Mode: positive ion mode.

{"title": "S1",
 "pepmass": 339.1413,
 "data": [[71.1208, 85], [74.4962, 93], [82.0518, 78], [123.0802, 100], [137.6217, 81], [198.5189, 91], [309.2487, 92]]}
Ion formula probably C15H24NaO7+. This ion alone may not settle the call. Some main peaks are unassigned, so the spectrum may be mixed. The spectrum may be mixed. Eluted at 1780 s. Collision energy 30.

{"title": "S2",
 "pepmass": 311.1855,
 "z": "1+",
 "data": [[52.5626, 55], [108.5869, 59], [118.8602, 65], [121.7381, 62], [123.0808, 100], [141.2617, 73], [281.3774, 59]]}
Ion formula probably C17H27O5+. This ion alone may not settle the call. Some main peaks are unassigned, so the spectrum may be mixed. The spectrum may be mixed. Eluted at 1780 s. Collision energy 30.

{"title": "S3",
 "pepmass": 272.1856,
 "data": [[61.0813, 41], [101.0600, 40, "C5H9O2+ loss of C9H17NO2"], [111.0442, 76, "C6H7O2+ loss of C8H19NO2"], [148.9842, 31], [149.0804, 35, "C6H13O4+ loss of C8H13N"], [167.1071, 100, "C10H15O2+ loss of C4H11NO2"], [255.1224, 75], [255.1577, 42, "C14H23O4+ loss of NH3"]]}
Ion formula probably C14H26NO4+. The spectrum may be mixed. Eluted at 1780 s. Collision energy 30.

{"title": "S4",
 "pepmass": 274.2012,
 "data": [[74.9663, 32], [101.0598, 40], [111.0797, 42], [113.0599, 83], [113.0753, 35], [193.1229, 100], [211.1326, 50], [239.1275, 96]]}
Ion formula probably C14H28NO4+. The spectrum may be mixed. Eluted at 1780 s. Collision energy 30.

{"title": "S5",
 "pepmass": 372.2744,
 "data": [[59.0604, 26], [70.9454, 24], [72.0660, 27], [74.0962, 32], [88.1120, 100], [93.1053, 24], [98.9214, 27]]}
Ion formula probably C20H38NO5+. The spectrum may be mixed. Eluted at 1780 s. Collision energy 30.

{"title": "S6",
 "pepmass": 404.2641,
 "data": [[56.4688, 26], [58.6510, 28], [88.1120, 100, "C5H14N+"], [99.0437, 55, "C5H7O2+"], [123.0806, 37, "C8H11O+"], [136.3559, 32], [193.2971, 31]]}
Ion formula probably C20H38NO7+. Eluted at 1781 s. Collision energy 30.

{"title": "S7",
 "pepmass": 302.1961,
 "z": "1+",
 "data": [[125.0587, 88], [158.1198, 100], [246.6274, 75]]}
Ion formula probably C15H28NO5+. This scan alone may not settle the call. Some main peaks are unassigned, so the spectrum may be mixed. Eluted at 1781 s. Collision energy 30.

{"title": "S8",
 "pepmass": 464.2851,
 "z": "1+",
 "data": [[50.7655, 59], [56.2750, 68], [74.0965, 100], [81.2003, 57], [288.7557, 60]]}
Ion formula probably C22H42NO9+. This ion alone may not settle the call. Some main peaks are unassigned, so the spectrum may be mixed. Eluted at 1781 s. Collision energy 30.

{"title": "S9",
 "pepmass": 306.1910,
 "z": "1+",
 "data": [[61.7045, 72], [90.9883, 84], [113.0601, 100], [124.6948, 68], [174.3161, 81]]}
Ion formula probably C14H28NO6+. This scan alone may not settle the call. Some main peaks are unassigned, so the spectrum may be mixed. Eluted at 1781 s. Collision energy 30.

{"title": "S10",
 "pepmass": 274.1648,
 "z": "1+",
 "data": [[111.0440, 59, "C6H7O2+ loss of C7H17NO3"], [113.0596, 63, "C6H9O2+ loss of C7H15NO3"], [121.1011, 40, "C9H13+ loss of C4H11NO5"], [153.1019, 42], [193.1234, 84], [211.1330, 78, "C12H19O3+ loss of CH5NO2"], [221.1179, 100], [239.1283, 80, "C13H19O4+ loss of H2O + NH3"]]}
Ion C13H24NO5+, likely [M+NH4]+ of C13H20O5; structure open. The spectrum may be mixed. Eluted at 1781 s. Collision energy 30.

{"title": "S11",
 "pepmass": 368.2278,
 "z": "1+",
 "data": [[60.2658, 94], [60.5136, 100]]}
Ion formula probably C16H34NO8+. This ion alone may not settle the call. Some main peaks are unassigned, so the spectrum may be mixed. Eluted at 1781 s. Collision energy 30.

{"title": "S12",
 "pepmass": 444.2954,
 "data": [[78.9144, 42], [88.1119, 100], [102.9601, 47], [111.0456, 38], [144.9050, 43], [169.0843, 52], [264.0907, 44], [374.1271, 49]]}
Ion formula probably C23H42NO7+. This scan alone may not settle the call. Some main peaks are unassigned, so the spectrum may be mixed. The spectrum may be mixed. Eluted at 1782 s. Collision energy 30.

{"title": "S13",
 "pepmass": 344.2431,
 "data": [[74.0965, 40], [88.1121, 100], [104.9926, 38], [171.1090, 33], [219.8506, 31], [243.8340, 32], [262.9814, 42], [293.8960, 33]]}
Composition C18H34NO5+; not identified further. This scan alone may not settle the call. Some main peaks are unassigned, so the spectrum may be mixed. The spectrum may be mixed. Eluted at 1782 s. Collision energy 30.

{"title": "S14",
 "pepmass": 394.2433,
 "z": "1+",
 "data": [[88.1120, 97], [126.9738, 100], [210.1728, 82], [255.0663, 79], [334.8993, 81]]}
Ion formula probably C18H36NO8+. This scan alone may not settle the call. Some main peaks are unassigned, so the spectrum may be mixed. Eluted at 1782 s. Collision energy 30.

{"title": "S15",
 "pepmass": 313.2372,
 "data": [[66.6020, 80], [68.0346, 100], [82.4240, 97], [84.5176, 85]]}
Composition C18H33O4+; not identified further. This scan alone may not settle the call. Some main peaks are unassigned, so the spectrum may be mixed. The spectrum may be mixed. Eluted at 1782 s. Collision energy 30.

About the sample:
MS platform: Thermo Orbitrap ID-X Tribrid
Study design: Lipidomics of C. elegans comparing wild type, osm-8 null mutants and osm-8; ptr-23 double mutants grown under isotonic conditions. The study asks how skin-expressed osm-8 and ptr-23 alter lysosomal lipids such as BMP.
Method: positive mode lipidomics, C18
Run type: pooled QC
Run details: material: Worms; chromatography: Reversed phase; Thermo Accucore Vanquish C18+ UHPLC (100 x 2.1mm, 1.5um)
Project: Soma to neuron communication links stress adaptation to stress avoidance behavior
